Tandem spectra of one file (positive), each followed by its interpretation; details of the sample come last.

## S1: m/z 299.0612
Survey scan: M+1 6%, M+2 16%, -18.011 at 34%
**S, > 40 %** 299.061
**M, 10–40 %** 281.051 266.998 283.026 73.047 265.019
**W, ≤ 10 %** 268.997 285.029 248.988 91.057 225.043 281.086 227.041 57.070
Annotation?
Likely metal adduct ion. (p = 0.52). Elutes at 1.5 min. Collision energy 40.

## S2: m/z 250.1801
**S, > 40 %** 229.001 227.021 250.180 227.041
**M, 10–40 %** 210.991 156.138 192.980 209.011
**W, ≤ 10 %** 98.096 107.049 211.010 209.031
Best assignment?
The ion is C15H24NO2+. This scan alone may not settle the call. Much of the strong signal is not assigned to this ion. The spectrum may be mixed. Elutes at 1.5 min. Collision energy 40.

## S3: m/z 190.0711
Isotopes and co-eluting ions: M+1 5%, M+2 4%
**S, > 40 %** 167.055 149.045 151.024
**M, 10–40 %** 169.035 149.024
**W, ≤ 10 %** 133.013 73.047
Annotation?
Likely siloxane background ion. (p = 0.95). Elutes at 1.5 min. Collision energy 40.

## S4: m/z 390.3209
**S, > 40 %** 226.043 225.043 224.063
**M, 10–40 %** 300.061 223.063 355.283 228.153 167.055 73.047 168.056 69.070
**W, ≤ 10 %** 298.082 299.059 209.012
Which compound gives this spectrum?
The ion is C21H44NO5+. This scan alone may not settle the call. Much of the strong signal is not assigned to this ion. The spectrum may be mixed. Elutes at 1.5 min. Collision energy 40.

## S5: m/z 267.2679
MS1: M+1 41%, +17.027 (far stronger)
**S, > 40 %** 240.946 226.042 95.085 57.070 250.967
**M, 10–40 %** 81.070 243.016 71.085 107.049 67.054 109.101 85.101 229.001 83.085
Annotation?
The ion is C18H35O+. This scan alone may not settle the call. Elutes at 1.5 min. Collision energy 40.

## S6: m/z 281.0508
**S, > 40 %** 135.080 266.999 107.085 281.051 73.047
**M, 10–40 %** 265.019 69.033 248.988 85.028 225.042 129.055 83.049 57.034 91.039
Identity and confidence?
Likely siloxane background ion. This scan alone may not settle the call. (p = 0.93) The spectrum may be mixed. Elutes at 1.5 min. Collision energy 40.

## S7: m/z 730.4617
**S, > 40 %** 184.073 [C5H15NO4P+]
**M, 10–40 %** 86.096 [C5H12N+] 125.000 [C2H6O4P+] 185.077 159.076
**W, ≤ 10 %** 435.248 85.028 [C4H5O2+] 601.310 221.117 [C13H17O3+]
What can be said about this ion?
Probably PC 30:4;O2, C38H69NO10P, as [M]+. (p = 0.83) The spectrum may be mixed. Elutes at 1.5 min. Collision energy 40.

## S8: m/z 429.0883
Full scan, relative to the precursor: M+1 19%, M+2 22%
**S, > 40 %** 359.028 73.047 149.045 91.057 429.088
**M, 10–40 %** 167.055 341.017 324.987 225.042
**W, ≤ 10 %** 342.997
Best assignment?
Likely siloxane background ion. (p = 0.95). Elutes at 1.5 min. Collision energy 40.

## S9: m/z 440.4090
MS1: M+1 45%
**S, > 40 %** 440.409 [C27H54NO3+ (precursor)]
**M, 10–40 %** 119.085 [C9H11+] 283.263 [C18H35O2+ loss of C9H19NO] 102.091 [C5H12NO+] 340.321 [C21H42NO2+ loss of C6H12O]
**W, ≤ 10 %** 62.060 [C2H8NO+] 57.070 [C4H9+] 89.059 85.065 [C5H9O+] 81.070 [C6H9+] 100.044 84.081 [C5H10N+] 283.174 304.305
Which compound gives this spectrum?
C27H54NO3+; most likely C27H53NO3 as [M+H]+. No structure assigned. (p = 0.82). Elutes at 1.5 min. Collision energy 40.

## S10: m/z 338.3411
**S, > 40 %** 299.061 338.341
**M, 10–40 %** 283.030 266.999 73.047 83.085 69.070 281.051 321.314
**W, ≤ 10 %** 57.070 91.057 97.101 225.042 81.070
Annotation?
Mass differences fit NH3 to 321.314. Low-mass fragments fit 97.101 C7H13+, 83.085 C6H11+, 81.070 C6H9+, 69.070 C5H9+, 57.070 C4H9+. Elutes at 1.5 min. Collision energy 40.

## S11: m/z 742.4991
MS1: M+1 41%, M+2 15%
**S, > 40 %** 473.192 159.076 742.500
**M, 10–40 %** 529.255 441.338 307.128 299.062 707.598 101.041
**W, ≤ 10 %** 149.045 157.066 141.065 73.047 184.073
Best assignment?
Low-mass fragments fit 159.076 C6H11N2O3+, 141.065 C6H9N2O2+. Elutes at 1.5 min. Collision energy 40.

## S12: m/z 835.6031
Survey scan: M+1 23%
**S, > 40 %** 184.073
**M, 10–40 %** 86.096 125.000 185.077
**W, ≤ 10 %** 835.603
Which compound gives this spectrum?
Lipid PC 40:6 (C48H84NO8P, [M+H]+); chains and positions are not fixed. The selected precursor is its M+1 isotope peak. (p = 0.92). Elutes at 1.5 min. Collision energy 40.

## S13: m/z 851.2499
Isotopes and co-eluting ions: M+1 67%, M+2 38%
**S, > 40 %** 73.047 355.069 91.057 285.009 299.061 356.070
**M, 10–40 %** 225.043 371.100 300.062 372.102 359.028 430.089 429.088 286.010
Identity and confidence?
Likely siloxane background ion. (p = 0.95). Elutes at 1.5 min. Collision energy 40.

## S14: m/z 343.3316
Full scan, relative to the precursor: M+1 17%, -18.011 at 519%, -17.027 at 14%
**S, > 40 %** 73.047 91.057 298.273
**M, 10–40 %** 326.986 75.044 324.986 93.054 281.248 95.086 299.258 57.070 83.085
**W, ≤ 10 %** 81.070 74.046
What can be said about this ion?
Ion formula probably C20H43N2O2+. The call may need more than this one scan. Much of the strong signal is not assigned to this ion. Elutes at 1.5 min. Collision energy 40.

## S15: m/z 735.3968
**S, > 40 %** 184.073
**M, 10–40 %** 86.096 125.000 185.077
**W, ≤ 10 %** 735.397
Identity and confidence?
Low-mass fragments fit 86.096 C5H12N+. Ranked ion formulas (unconfirmed): C43H56N2NaO7+ 0.18. The spectrum may be mixed. Elutes at 1.5 min. Collision energy 40.

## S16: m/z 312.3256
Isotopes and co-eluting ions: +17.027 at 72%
**S, > 40 %** 312.326 [C20H42NO+ (precursor)]
**W, ≤ 10 %** 88.076 [C4H10NO+] 57.070 [C4H9+] 102.091 [C5H12NO+] 270.978 74.060 [C3H8NO+] 83.085 [C6H11+] 289.007 116.107 [C6H14NO+ loss of C14H28] 71.085 [C5H11+] 69.070 [C5H9+] 277.216 81.070 [C6H9+] 85.101 [C6H13+]
What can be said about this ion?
Tentatively Icosanamide, CCCCCCCCCCCCCCCCCCCC(N)=O or a related isomer (C20H41NO, [M+H]+). (p = 0.52). Elutes at 1.5 min. Collision energy 40.
Chance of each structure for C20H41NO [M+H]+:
  Icosanamide, CCCCCCCCCCCCCCCCCCCC(N)=O: 0.35
  something else: 0.65

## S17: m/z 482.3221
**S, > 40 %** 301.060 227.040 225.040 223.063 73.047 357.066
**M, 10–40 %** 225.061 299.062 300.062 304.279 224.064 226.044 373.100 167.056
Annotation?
Likely siloxane background ion. (p = 0.95) The spectrum may be mixed. Elutes at 1.5 min. Collision energy 40.

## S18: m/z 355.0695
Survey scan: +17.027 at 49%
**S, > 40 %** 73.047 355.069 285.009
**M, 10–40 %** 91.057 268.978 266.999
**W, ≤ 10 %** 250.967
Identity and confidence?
Likely siloxane background ion. (p = 0.95). Elutes at 1.5 min. Collision energy 40.

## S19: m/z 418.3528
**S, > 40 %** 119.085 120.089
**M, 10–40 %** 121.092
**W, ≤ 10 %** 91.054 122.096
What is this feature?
Low-mass fragments fit 119.085 C9H11+, 91.054 C7H7+. Elutes at 1.5 min. Collision energy 40.

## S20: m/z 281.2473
**S, > 40 %** 135.080 [C9H11O+ loss of C9H22O] 266.999 107.085 [C8H11+ loss of C10H22O2] 73.047
**M, 10–40 %** 69.033 [C4H5O+] 265.019 248.988 85.028 [C4H5O2+ loss of C14H28] 57.034 [C3H5O+] 83.049 [C5H7O+ loss of C13H26O] 111.044 [C6H7O2+ loss of C12H26] 61.028 [C2H5O2+] 129.054 147.065
Which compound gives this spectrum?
Ion formula probably C18H33O2+. (p = 0.86) The spectrum may be mixed. Elutes at 1.5 min. Collision energy 40.

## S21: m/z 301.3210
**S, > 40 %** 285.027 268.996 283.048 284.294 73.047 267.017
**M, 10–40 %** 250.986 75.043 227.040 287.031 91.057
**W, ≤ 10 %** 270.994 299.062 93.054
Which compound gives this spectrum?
C18H41N2O+; most likely C18H37NO as [M+NH4]+. No structure assigned. The spectrum may be mixed. Elutes at 1.5 min. Collision energy 40.

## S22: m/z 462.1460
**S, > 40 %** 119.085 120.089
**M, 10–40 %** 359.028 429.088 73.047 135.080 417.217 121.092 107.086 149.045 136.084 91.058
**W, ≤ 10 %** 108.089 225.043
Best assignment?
Likely siloxane background ion. (p = 0.95) The spectrum may be mixed. Elutes at 1.5 min. Collision energy 40.

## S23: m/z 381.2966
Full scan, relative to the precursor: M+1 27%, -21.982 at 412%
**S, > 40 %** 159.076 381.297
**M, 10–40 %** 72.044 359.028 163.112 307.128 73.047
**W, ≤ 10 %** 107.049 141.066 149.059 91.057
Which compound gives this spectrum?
The ion is C21H42NaO4+. Another ion of the same compound would help confirm this. Much of the strong signal is not assigned to this ion. Elutes at 1.5 min. Collision energy 40.

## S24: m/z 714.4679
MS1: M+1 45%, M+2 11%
**S, > 40 %** 159.076 [C6H11N2O3+] 473.191 [C24H29N2O8+]
**M, 10–40 %** 307.128 [C15H19N2O5+] 141.066 [C6H9N2O2+] 72.044 [C3H6NO+] 107.049 [C7H7O+ hydroxybenzyl]
**W, ≤ 10 %** 529.254 [C28H37N2O8+ loss of C12H27N] 163.112 [C11H15O+] 219.174 [C15H23O+ (piece *Cc1cc(C(C)(C)C)c(O)c(C(C)(C)C)c1)] 149.060 [C9H9O2+]
Annotation?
[M+NH4]+ of C40H60N2O8, probably Antioxidant 697, CC(C)(C)c1cc(CCC(=O)OCCNC(=O)C(=O)NCCOC(=O)CCc2cc(C(C)(C)C)c(O)c(C(C)(C)C)c2)cc(C(C)(C)C)c1O. (p = 0.87). Elutes at 1.5 min. Collision energy 40.
Chance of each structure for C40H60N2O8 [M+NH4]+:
  Antioxidant 697, CC(C)(C)c1cc(CCC(=O)OCCNC(=O)C(=O)NCCOC(=O)CCc2cc(C(C)(C)C)c(O)c(C(C)(C)C)c2)cc(C(C)(C)C)c1O: 0.87
  something else: 0.13

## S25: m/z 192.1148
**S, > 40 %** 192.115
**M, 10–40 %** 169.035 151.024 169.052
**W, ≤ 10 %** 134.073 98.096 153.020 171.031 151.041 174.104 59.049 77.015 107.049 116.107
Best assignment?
Ion formula probably C9H19ClNO+. Elutes at 1.5 min. Collision energy 40.

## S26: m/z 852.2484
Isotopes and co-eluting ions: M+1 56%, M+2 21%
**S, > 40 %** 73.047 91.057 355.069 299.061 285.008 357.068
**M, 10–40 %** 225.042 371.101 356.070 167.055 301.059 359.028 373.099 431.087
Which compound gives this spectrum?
Likely siloxane background ion. (p = 0.95). Elutes at 1.5 min. Collision energy 40.

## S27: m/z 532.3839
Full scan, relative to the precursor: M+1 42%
**S, > 40 %** 119.085 [C9H11+] 515.358 [C28H51O8+ loss of NH3] 89.060 120.089
**M, 10–40 %** 57.070 [C4H9+ (piece *C(C)(C)C)] 403.233 [C20H35O8+ (piece *c1ccc(OCCOCCOCCOCCOCCOCCOCCO)cc1)] 133.086 121.065 [C8H9O+] 233.190 [C16H25O+ (piece *CCOc1ccc(C(C)(C)CC(C)(C)C)cc1)] 277.214 177.113 110.060 532.382 [C28H54NO8+ (precursor)] 165.091 [C10H13O2+]
Annotation?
[M+NH4]+ of C28H50O8, probably CC(C)(C)CC(C)(C)c1ccc(OCCOCCOCCOCCOCCOCCOCCO)cc1. Likely class: Benzene and substituted derivatives. (p = 0.75). Elutes at 1.5 min. Collision energy 40.
Chance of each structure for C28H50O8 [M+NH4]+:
  CC(C)(C)CC(C)(C)c1ccc(OCCOCCOCCOCCOCCOCCOCCO)cc1: 0.75
  something else: 0.25

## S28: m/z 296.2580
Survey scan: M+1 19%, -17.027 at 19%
**S, > 40 %** 134.068 279.232 [C18H31O2+ loss of NH3] 266.999 283.030 296.258 [C18H34NO2+ (precursor)] 133.065 [C9H9O+ loss of C9H25NO] 95.085 [C7H11+] 81.070 [C6H9+] 73.047
**M, 10–40 %** 281.050 109.101 [C8H13+ loss of C10H21NO2] 107.086 [C8H11+ loss of C10H23NO2] 67.054 [C5H7+] 69.070 [C5H9+]
What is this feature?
Ion formula probably C18H34NO2+. The call may need more than this one scan. (p = 0.69). Elutes at 1.5 min. Collision energy 40.

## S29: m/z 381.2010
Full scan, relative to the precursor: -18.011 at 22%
**S, > 40 %** 159.076 [C6H11N2O3+]
**M, 10–40 %** 72.044 [C3H6NO+] 163.112 [C11H15O+] 307.129 [C15H19N2O5+ loss of C4H10O]
**W, ≤ 10 %** 107.049 [C7H7O+] 149.060 [C9H9O2+] 141.065 [C6H9N2O2+] 359.027 325.138 [C15H21N2O6+ loss of C4H8]
Best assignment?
C19H29N2O6+; most likely C19H28N2O6 as [M+H]+. No structure assigned. (p = 0.75). Elutes at 1.5 min. Collision energy 40.

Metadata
MS platform: Thermo Q Exactive HF-X Orbitrap
Method: data-dependent MS/MS, positive mode
Run type: pooled QC
This injection: chromatography: HILIC; SeQuant ZIC- pHILIC (150 x 2.1mm,5um); material: Brain
Data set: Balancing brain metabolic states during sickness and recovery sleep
